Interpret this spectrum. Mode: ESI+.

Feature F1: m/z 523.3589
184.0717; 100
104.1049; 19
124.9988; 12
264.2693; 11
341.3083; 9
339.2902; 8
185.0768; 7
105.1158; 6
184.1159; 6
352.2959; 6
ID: Tentative composition C26H53NO7P+. What was isolated is the M+1 isotope of that ion. RT 6.8 min.

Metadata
Source given for the study: Pseudomonas aeruginosa group
Mass spectrometer: maXis
Study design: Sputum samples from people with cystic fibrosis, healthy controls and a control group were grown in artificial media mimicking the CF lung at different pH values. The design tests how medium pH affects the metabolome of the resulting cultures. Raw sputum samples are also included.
Health: cystic fibrosis
Setting: pH 6
Material: sputum culture in artificial CF medium
Title: WinCF pH Experiments
Tags: cystic fibrosis
